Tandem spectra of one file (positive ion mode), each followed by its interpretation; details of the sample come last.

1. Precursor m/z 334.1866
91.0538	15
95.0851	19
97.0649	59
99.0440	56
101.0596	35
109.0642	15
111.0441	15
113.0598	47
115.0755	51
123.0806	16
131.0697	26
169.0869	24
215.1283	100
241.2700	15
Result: Tentative composition C15H28NO7+. This spectrum alone may not be enough to confirm it. RT = 8.7 min.
Peak assignments: 91.0538 C7H7+; 95.0851 C7H11+; 97.0649 C6H9O+; 99.0440 C5H7O2+; 101.0596 C5H9O2+; 109.0642 C7H9O+; 111.0441 C6H7O2+; 113.0598 C6H9O2+; 115.0755 C6H11O2+; 123.0806 C8H11O+; 131.0697 C6H11O3+; 169.0869 C9H13O3+ (C6H15NO4 lost); 215.1283 C11H19O4+ (C4H9NO3 lost)

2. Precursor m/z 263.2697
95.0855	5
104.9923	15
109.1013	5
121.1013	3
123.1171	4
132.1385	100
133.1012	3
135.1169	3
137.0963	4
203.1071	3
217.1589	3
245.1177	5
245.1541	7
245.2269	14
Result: Tentative composition C14H35N2O2+. RT = 8.7 min.
Peak assignments: 95.0855 C7H11+ (C7H24N2O2 lost); 109.1013 C8H13+ (C6H22N2O2 lost); 123.1171 C9H15+ (C5H20N2O2 lost); 132.1385 C7H18NO+ (C7H17NO lost)

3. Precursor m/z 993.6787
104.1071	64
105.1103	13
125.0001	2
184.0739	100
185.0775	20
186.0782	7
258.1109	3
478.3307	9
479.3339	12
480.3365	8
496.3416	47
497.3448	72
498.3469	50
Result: Tentative composition C48H101N2O14P2+. What was isolated is the M+2 isotope of that ion. RT = 7.5 min

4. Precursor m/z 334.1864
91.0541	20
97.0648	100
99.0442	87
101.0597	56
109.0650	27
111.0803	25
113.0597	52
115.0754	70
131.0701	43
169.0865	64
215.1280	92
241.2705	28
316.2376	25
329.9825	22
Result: Tentative composition C15H28NO7+. This spectrum alone may not be enough to confirm it. RT = 8.6 min.
Peak assignments: 91.0541 C7H7+; 97.0648 C6H9O+; 99.0442 C5H7O2+; 101.0597 C5H9O2+; 109.0650 C7H9O+; 111.0803 C7H11O+; 113.0597 C6H9O2+; 115.0754 C6H11O2+; 131.0701 C6H11O3+; 169.0865 C9H13O3+ (C6H15NO4 lost); 215.1280 C11H19O4+ (C4H9NO3 lost)

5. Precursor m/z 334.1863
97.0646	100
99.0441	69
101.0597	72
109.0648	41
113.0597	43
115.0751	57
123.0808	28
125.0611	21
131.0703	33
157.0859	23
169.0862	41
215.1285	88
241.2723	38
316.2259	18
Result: Tentative composition C15H28NO7+. This spectrum alone may not be enough to confirm it. RT = 8.2 min.
Peak assignments: 97.0646 C6H9O+; 99.0441 C5H7O2+; 101.0597 C5H9O2+; 109.0648 C7H9O+; 113.0597 C6H9O2+; 115.0751 C6H11O2+; 123.0808 C8H11O+; 131.0703 C6H11O3+; 157.0859 C8H13O3+ (C7H15NO4 lost); 169.0862 C9H13O3+ (C6H15NO4 lost); 215.1285 C11H19O4+ (C4H9NO3 lost)

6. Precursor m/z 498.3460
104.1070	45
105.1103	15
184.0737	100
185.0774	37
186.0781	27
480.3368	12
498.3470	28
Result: Tentative composition C24H51NO7P+. What was isolated is the M+2 isotope of that ion. RT = 7.7 min

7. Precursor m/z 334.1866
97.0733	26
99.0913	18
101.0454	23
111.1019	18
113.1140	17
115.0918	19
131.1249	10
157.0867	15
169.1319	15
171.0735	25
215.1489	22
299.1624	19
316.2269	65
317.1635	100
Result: Low-mass fragments fit 157.0867 C8H13O3+, 99.0913 C5H11N2+. RT = 8.7 min

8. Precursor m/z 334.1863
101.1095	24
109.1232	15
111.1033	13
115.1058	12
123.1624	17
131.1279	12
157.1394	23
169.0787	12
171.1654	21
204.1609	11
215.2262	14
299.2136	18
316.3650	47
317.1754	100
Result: Unassigned. RT = 8.4 min

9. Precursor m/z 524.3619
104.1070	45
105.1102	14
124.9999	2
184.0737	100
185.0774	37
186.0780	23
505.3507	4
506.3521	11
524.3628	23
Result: Composition C26H53NO7P+; not identified further. What was isolated is the M+2 isotope of that ion. RT = 7.8 min

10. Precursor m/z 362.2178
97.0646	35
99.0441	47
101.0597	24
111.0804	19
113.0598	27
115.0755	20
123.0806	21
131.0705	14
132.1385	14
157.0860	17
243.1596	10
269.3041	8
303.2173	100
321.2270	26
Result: C17H32NO7+; most likely C17H28O7 as [M+NH4]+. No structure assigned. A better scan would help confirm this. RT = 8.4 min.
Peak assignments: 97.0646 C6H9O+; 99.0441 C5H7O2+; 101.0597 C5H9O2+; 111.0804 C7H11O+; 113.0598 C6H9O2+; 115.0755 C6H11O2+; 123.0806 C8H11O+; 131.0705 C6H11O3+; 157.0860 C8H13O3+; 243.1596 C13H23O4+ (C4H9NO3 lost); 303.2173 C16H31O5+ (CHNO2 lost)

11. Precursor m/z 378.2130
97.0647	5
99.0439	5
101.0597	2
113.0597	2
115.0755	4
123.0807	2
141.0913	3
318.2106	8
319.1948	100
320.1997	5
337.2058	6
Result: Tentative composition C17H32NO8+. A better scan would help confirm this. Much of the strong signal is not assigned to this ion. RT = 8.5 min

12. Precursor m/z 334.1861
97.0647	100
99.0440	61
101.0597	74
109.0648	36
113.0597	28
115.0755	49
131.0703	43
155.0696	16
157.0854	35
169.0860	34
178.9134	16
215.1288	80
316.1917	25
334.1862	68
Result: Tentative composition C15H28NO7+. A better scan would help confirm this. RT = 7.9 min.
Peak assignments: 97.0647 C6H9O+; 99.0440 C5H7O2+; 101.0597 C5H9O2+; 109.0648 C7H9O+; 113.0597 C6H9O2+; 115.0755 C6H11O2+; 131.0703 C6H11O3+; 155.0696 C8H11O3+ (C7H17NO4 lost); 157.0854 C8H13O3+ (C7H15NO4 lost); 169.0860 C9H13O3+ (C6H15NO4 lost); 215.1288 C11H19O4+ (C4H9NO3 lost); 334.1862 C15H28NO7+ (precursor)

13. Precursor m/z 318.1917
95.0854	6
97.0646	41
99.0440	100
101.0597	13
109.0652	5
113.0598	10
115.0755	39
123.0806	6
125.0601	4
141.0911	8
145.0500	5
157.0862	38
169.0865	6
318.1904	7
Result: C15H28NO6+; most likely C15H24O6 as [M+NH4]+. No structure assigned. RT = 8.8 min.
Structure candidates for C15H24O6 [M+NH4]+, most likely first: CC=COC1C(C2COC(C)(C)O2)OC2OC(C)(C)OC21, p=11%; none of these, p=89%
Peak assignments: 95.0854 C7H11+; 97.0646 C6H9O+; 99.0440 C5H7O2+; 101.0597 C5H9O2+; 109.0652 C7H9O+; 113.0598 C6H9O2+; 115.0755 C6H11O2+; 123.0806 C8H11O+ (C7H17NO5 lost); 125.0601 C7H9O2+ (C8H19NO4 lost); 141.0911 C8H13O2+ (C7H15NO4 lost); 145.0500 C6H9O4+ (C9H19NO2 lost); 157.0862 C8H13O3+ (C7H15NO3 lost); 169.0865 C9H13O3+ (C6H15NO3 lost); 318.1904 C15H28NO6+ (precursor)

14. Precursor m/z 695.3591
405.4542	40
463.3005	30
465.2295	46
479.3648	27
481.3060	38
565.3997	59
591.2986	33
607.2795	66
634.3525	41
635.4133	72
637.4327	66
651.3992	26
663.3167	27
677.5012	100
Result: Tentative composition C35H57N2O8P2+. This ion alone may not settle the call. RT = 8.1 min

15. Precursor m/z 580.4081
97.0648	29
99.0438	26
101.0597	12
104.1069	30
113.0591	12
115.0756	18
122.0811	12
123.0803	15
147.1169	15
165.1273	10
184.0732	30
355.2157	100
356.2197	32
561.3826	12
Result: Tentative composition C28H59N3O7P+. A better scan would help confirm this. RT = 7.8 min.
Peak assignments: 97.0648 C6H9O+; 99.0438 C5H7O2+; 101.0597 C5H9O2+; 104.1069 C5H14NO+; 113.0591 C6H9O2+; 115.0756 C6H11O2+; 122.0811 C4H12NO3+; 123.0803 C8H11O+; 147.1169 C11H15+; 165.1273 C11H17O+; 184.0732 C5H15NO4P+

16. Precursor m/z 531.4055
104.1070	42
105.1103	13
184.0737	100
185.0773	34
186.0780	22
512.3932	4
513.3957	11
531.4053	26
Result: Losses from the precursor: H2O to 513.3957. Low-mass fragments fit 104.1070 C5H14NO+. RT = 7.7 min

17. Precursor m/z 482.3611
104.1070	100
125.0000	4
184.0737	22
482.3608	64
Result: Likely the lipid LPC O-16:0 (C24H52NO6P, [M+H]+). RT = 8.2 min.
Peak assignments: 104.1070 C5H14NO+; 125.0000 C2H6O4P+; 184.0737 C5H15NO4P+; 482.3608 C24H53NO6P+ (precursor)

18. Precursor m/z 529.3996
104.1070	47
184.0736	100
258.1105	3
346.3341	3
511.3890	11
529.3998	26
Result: Losses from the precursor: H2O to 511.3890. Tentative formulas, best first: C32H53N2O4+ (score 0.79, explains 89%); C25H58N2O7P+ (score 0.19, explains 100%). The first would be C32H52N2O4 as [M+H]+. Assuming C32H53N2O4+: main product ions: 511.3890 C32H51N2O3+, 104.1070 C5H14NO+. RT = 7.9 min

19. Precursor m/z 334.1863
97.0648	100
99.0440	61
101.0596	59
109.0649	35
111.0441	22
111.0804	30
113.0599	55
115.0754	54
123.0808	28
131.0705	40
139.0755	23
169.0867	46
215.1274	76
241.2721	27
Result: Tentative composition C15H28NO7+. This spectrum alone may not be enough to confirm it. RT = 8.4 min.
Peak assignments: 97.0648 C6H9O+; 99.0440 C5H7O2+; 101.0596 C5H9O2+; 109.0649 C7H9O+; 111.0441 C6H7O2+; 111.0804 C7H11O+; 113.0599 C6H9O2+; 115.0754 C6H11O2+; 123.0808 C8H11O+; 131.0705 C6H11O3+; 139.0755 C8H11O2+ (C7H17NO5 lost); 169.0867 C9H13O3+ (C6H15NO4 lost); 215.1274 C11H19O4+ (C4H9NO3 lost)

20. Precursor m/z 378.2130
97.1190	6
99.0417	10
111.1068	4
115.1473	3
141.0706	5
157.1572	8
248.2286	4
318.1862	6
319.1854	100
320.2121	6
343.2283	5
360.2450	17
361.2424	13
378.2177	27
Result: Tentative composition C17H32NO8+. A better scan would help confirm this. Much of the strong signal is not assigned to this ion. RT = 8.5 min

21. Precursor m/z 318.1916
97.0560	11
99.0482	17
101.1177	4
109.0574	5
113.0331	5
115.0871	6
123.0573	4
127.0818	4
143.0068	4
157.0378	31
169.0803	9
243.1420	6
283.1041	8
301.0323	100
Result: Composition C15H28NO6+; not identified further. A better scan would help confirm this. Much of the strong signal is not assigned to this ion. RT = 8.3 min

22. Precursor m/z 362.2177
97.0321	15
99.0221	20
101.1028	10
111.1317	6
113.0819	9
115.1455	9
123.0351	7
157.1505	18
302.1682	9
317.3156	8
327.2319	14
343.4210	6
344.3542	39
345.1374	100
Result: Composition C17H32NO7+; not identified further. A better scan would help confirm this. RT = 8.6 min

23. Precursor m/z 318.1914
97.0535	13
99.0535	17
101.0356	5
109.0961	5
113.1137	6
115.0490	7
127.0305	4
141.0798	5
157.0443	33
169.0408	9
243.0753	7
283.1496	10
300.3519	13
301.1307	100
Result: Composition C15H28NO6+; not identified further. A better scan would help confirm this. Much of the strong signal is not assigned to this ion. RT = 8.5 min

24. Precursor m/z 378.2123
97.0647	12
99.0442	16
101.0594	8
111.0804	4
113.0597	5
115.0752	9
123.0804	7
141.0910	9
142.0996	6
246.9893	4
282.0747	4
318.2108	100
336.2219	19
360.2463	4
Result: Low-mass fragments fit 141.0910 C8H13O2+, 123.0804 C8H11O+, 99.0442 C5H7O2+, 97.0647 C6H9O+. RT = 8.3 min

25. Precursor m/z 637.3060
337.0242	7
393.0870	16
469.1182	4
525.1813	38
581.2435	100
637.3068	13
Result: Tentative composition C33H51O8P2+. This ion alone may not settle the call. RT = 8.1 min.
Peak assignments: 337.0242 C11H15O8P2+; 393.0870 C15H23O8P2+; 469.1182 C21H27O8P2+ (C12H24 lost); 525.1813 C25H35O8P2+ (C8H16 lost); 581.2435 C29H43O8P2+ (C4H8 lost); 637.3068 C33H51O8P2+ (precursor)

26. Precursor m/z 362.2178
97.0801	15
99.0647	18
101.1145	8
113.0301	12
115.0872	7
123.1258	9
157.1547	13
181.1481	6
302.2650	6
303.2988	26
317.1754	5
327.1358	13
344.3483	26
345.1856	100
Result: Composition C17H32NO7+; not identified further. A better scan would help confirm this. RT = 8.5 min

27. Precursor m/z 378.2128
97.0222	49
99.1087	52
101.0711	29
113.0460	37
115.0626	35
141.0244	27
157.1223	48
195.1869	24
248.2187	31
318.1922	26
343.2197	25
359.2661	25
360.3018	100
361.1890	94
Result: Losses from the precursor: C2H4O2 to 318.1922. Low-mass fragments fit 101.0711 C4H9N2O+. RT = 8.1 min

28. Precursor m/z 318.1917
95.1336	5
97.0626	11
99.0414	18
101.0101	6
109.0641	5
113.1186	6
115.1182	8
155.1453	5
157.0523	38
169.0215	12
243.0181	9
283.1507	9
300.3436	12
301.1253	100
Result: Composition C15H28NO6+; not identified further. A better scan would help confirm this. Much of the strong signal is not assigned to this ion. RT = 8.8 min

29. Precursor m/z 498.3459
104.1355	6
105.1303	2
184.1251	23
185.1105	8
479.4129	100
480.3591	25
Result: Tentative composition C24H51NO7P+. What was isolated is the M+2 isotope of that ion. RT = 7.5 min

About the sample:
Instrument: LTQ Velos ETD
This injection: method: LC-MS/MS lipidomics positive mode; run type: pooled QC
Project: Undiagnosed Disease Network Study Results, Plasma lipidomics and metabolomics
